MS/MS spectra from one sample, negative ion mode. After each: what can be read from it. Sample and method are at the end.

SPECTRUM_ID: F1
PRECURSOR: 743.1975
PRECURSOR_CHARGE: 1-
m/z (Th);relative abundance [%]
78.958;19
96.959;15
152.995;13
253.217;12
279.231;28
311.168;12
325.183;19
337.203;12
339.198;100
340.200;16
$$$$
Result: Candidate ion formulas, none certain: C31H39N2O17S- 0.14.

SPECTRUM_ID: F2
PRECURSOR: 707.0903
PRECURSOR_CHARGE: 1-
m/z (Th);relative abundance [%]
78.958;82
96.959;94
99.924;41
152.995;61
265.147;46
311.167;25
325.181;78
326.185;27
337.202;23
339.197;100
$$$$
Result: No annotation.

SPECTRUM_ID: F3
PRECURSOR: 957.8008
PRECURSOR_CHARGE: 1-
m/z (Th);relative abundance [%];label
74.024;89;C2H4NO2-
78.958;38;O3P-
168.043;18;C4H11NO4P-
255.232;5;C16H31O2-
281.247;19;C18H33O2-
283.262;16;C18H35O2-
392.348;6;
436.339;100;C26H46NO4-
437.339;28;
659.513;9;
$$$$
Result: Likely the lipid SM 49:1;O2 (C54H109N2O6P, [M+HCOO]-).

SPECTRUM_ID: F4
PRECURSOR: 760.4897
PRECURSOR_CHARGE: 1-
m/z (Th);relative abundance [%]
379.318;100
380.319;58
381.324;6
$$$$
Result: Likely the lipid PE 36:4 (C41H74NO8P, [M+Na-2H]-). This ion alone may not settle the call.

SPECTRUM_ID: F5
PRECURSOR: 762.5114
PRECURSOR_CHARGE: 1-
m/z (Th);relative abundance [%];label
61.987;2;
78.958;4;O3P-
379.318;40;C24H43O3-
380.319;100;
381.324;61;
382.325;9;
$$$$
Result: A weak lead: PE O-38:7;O, C43H74NO8P, [M-H]-. This scan alone may not settle the call.

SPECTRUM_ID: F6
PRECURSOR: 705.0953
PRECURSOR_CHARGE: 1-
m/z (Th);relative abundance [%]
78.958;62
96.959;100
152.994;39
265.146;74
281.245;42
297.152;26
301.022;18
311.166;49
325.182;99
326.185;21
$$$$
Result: No confident match or formula.

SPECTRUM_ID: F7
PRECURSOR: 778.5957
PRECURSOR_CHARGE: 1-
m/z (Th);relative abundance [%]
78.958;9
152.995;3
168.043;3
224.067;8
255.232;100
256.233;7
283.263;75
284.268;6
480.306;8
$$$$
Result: The ion is C42H85NO9P-.

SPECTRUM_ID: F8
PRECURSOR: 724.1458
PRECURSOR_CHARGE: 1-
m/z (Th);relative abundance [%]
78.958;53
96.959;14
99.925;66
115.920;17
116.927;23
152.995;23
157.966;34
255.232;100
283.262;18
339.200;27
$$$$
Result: Not annotated.

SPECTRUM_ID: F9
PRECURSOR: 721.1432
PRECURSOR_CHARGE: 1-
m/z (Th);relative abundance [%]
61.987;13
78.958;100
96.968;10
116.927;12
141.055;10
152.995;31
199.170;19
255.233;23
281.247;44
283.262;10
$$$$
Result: Not annotated.

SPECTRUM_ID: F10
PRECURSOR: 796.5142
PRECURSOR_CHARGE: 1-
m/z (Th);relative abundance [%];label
78.958;22;O3P-
152.994;9;
255.232;17;C16H31O2-
271.228;100;C19H29N-•
272.229;12;
281.246;14;C18H33O2-
282.252;5;
303.231;6;C20H31O2-
394.301;5;
395.311;32;
$$$$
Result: Best ion formula, uncertain: C43H75NO10P-. Class: Glycerophospholipids.

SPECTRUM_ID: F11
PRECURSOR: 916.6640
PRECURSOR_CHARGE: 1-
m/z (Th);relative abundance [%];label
78.958;32;O3P-
140.011;10;C2H7NO4P-
152.994;6;
196.038;14;
281.246;100;C18H33O2-
282.252;25;
395.311;32;
396.316;6;
436.279;11;C21H43NO6P-
506.324;7;C25H49NO7P-
$$$$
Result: Best ion formula, uncertain: C50H95NO11P-.

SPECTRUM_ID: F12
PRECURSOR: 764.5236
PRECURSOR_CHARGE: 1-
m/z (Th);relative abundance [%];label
61.987;17;
78.958;92;O3P-
152.995;17;
226.998;10;
311.168;20;
379.316;14;
380.320;56;
381.325;100;
382.326;58;
383.331;17;
$$$$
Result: Best ion formula, uncertain: C43H75NO8P-.

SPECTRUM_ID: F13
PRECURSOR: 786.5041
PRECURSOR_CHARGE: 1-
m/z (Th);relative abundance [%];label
78.958;79;O3P-
96.959;27;
96.968;11;
140.011;8;
152.995;52;
265.147;54;
279.232;28;
281.247;100;C18H33O2-
282.252;10;
283.266;12;
$$$$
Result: A weak lead: PE 38:5, C43H76NO8P, [M+Na-2H]-. This ion alone may not settle the call.

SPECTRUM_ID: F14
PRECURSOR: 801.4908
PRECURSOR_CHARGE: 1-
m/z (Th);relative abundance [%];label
78.958;59;O3P-
79.956;15;
96.959;40;
152.994;30;
223.029;13;
279.232;28;C18H31O2-
281.246;100;C18H33O2-
283.262;20;C18H35O2-
291.194;21;C18H27O3-
301.027;22;
$$$$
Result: Best ion formula, uncertain: C42H74O12P-. Class: Glycerophospholipids.

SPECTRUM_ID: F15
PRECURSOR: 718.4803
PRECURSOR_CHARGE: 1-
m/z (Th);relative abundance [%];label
59.013;12;C2H3O2-
61.987;27;
78.958;100;O3P-
152.995;37;
253.217;18;
255.232;28;C16H31O2-
281.247;27;C18H33O2-
282.252;10;
283.264;14;
301.218;13;
$$$$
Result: Best ion formula, uncertain: C41H69NO7P-. This ion alone may not settle the call.

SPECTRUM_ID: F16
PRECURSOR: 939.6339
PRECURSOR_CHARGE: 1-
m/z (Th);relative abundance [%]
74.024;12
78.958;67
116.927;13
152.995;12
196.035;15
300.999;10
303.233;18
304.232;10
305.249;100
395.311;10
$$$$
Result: Best ion formula, uncertain: C52H92O12P-.

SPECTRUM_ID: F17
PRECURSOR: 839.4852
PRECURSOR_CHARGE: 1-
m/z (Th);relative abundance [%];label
59.013;19;C2H3O2-
74.024;16;
78.958;100;O3P-
152.995;34;
255.232;15;C16H31O2-
279.232;12;C18H31O2-
283.268;17;
301.220;16;
303.232;15;C20H31O2-
436.342;18;
$$$$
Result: Best ion formula, uncertain: C46H73NaO10P-.

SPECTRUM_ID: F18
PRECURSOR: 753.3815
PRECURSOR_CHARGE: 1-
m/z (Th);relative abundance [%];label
78.958;56;O3P-
96.968;14;H2O4P-
109.065;100;C7H9O-
152.995;22;
153.054;17;C8H9O3-
171.064;7;C8H11O4-
171.101;6;C9H15O3-
241.012;29;
283.263;28;C18H35O2-
311.167;6;
$$$$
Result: C35H62O15P-; most likely C35H63O15P as [M-H]-. No structure assigned. Class: Glycerophospholipids.

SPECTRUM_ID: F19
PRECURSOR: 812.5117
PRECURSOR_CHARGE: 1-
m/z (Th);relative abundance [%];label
61.988;32;
78.958;100;O3P-
96.959;12;
96.969;12;H2O4P-
152.995;13;
281.246;14;C18H33O2-
301.011;16;
325.182;84;C24H23N-•
326.185;21;
327.181;12;
$$$$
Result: Best ion formula, uncertain: C43H75NO11P-.

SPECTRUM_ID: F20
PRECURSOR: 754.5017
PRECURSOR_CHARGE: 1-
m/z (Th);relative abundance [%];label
59.013;16;C2H3O2-
61.987;30;
78.958;100;O3P-
96.968;15;H2O4P-
109.064;21;C7H9O-
152.994;25;
233.155;40;
241.012;11;
283.262;15;C18H35O2-
301.016;19;
$$$$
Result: Best ion formula, uncertain: C41H73NO9P-.

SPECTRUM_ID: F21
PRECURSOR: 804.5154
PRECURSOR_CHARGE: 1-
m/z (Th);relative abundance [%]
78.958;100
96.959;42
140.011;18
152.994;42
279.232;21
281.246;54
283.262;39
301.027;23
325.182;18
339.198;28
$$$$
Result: Not annotated.

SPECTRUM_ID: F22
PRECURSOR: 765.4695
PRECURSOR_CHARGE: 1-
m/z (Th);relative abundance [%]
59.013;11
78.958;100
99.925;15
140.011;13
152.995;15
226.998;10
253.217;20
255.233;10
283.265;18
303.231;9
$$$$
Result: Not annotated.

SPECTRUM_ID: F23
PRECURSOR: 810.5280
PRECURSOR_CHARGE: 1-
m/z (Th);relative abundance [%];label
59.013;4;
78.958;45;O3P-
152.994;27;
224.070;13;C14H10NO2-
255.232;8;C16H31O2-
281.246;7;C18H33O2-
282.252;5;
283.262;100;C18H35O2-
284.268;36;
511.500;9;
$$$$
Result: A weak lead: PE 38:5, C43H76NO8P, [M+HCOO]-. This ion alone may not settle the call.

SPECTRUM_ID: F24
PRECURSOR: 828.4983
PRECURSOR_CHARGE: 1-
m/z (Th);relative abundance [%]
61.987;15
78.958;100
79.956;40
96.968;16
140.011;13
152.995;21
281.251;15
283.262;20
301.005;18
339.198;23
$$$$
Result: Not annotated.

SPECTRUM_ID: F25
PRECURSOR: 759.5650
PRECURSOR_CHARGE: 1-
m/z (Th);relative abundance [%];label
78.958;15;O3P-
152.995;2;
168.043;7;C4H11NO4P-
379.318;100;C24H43O3-
380.319;33;
685.527;2;
$$$$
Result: Likely the lipid SM 34:2;O2 (C39H77N2O6P, [M+CH3COO]-).

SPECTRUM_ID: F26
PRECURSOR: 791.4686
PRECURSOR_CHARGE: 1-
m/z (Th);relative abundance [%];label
78.958;65;O3P-
116.927;87;
152.995;30;
255.232;23;C16H31O2-
269.211;100;C16H29O3-
270.215;22;
271.228;34;
279.231;16;C18H31O2-
281.246;85;C18H33O2-
283.264;22;
$$$$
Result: Likely the lipid PI 31:2 (C40H73O13P, [M-H]-).

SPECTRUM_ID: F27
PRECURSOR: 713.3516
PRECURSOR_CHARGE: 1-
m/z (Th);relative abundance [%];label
78.958;50;O3P-
87.044;42;C4H7O2-
96.968;12;H2O4P-
113.024;9;C5H5O3-
131.034;100;C5H7O4-
152.995;29;
241.012;35;
283.262;16;C18H35O2-
311.167;33;
315.045;7;C9H16O10P-
$$$$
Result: A weak lead: PI 23:1;O2, C32H59O15P, [M-H]-.

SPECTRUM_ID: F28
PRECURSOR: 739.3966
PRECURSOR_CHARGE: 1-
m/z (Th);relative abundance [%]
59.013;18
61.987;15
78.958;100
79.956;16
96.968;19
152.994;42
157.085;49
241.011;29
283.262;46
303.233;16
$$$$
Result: No confident match or formula.

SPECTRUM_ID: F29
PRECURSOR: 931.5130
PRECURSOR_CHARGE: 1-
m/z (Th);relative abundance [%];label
74.023;88;
75.030;3;
78.958;6;O3P-
152.995;3;
255.232;10;C16H31O2-
281.247;3;
392.348;6;
435.332;3;
436.338;100;
437.338;18;
$$$$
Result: A weak lead: PI 38:5;O3, C47H81O16P, [M-H]-. This scan alone may not settle the call.

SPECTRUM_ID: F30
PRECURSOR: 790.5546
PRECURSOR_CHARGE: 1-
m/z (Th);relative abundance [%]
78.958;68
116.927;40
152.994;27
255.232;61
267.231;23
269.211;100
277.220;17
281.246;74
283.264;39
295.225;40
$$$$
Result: Unknown.

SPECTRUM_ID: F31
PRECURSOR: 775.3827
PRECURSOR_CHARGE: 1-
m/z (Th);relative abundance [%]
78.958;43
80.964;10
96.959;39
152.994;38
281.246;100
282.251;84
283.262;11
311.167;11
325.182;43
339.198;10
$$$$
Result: Not annotated.

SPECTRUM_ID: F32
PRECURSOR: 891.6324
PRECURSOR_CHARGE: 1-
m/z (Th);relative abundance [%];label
78.958;100;O3P-
116.927;23;
152.994;38;
241.012;22;
255.232;51;C16H31O2-
256.238;21;
281.246;32;C18H33O2-
283.262;44;C18H35O2-
301.011;19;
395.311;23;
$$$$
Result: A weak lead: PI O-39:1, C48H93O12P, [M-H]-.

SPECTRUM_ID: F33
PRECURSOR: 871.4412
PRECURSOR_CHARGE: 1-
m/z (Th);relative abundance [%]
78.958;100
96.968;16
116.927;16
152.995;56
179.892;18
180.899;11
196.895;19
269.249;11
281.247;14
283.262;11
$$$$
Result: No annotation.

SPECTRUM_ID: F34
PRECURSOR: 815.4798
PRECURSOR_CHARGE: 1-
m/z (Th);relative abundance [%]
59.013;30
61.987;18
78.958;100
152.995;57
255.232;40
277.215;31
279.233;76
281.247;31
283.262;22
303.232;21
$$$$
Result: Unknown.

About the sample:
Organism listed for the study: Rattus norvegicus
Acquired on: Thermo Q Exactive HF-X Orbitrap
Method: negative ion mode, reversed phase HSS T3
Sample: material: Rat H9C2 cell line; chromatography: Reversed phase; ACQUITY UPLC HSS T3 (100 x 2.1mm,1.8um)
Data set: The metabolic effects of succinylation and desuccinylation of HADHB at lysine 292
